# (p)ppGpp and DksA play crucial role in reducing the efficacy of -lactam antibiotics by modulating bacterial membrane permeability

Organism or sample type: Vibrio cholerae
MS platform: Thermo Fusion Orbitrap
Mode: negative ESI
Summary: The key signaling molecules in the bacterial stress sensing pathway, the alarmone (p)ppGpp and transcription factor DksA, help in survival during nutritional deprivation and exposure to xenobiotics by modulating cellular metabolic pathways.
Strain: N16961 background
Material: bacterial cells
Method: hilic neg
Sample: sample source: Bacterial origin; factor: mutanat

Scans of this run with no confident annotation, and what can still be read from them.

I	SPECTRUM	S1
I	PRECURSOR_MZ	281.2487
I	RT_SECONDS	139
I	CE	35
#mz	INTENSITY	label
59.013	100.0	C2H3O2-
71.013	11.3	C3H3O2-
73.029	65.6	C3H5O2-
83.013	10.9	C4H3O2- (C14H30 lost)
101.024	23.9
108.901	12.9
149.983	8.8
149.999	11.8
150.008	9.5
150.015	8.5
281.248	89.5	precursor
Tentatively the lipid FA 18:1 (C18H34O2, [M-H]-). Estimated probability 0.60.

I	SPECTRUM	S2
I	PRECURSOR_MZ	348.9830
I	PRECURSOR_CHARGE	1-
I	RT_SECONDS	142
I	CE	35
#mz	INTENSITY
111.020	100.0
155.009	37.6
Candidate ion formulas, none certain: C8H6N4O10P-, score 0.50. If right, neutral C8H7N4O10P, [M-H]-. Assuming C8H6N4O10P-: main product ions: 155.009 C5H3N2O4-, 111.020 C4H3N2O2-. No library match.

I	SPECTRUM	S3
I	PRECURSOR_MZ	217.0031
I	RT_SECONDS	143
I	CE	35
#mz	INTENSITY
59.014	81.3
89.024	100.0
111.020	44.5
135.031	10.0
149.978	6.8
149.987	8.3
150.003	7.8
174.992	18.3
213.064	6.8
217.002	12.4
Precursor loses C2H2O to 174.992. Candidate ion formulas, none certain: C5H5N4O4S-, score 0.10. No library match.
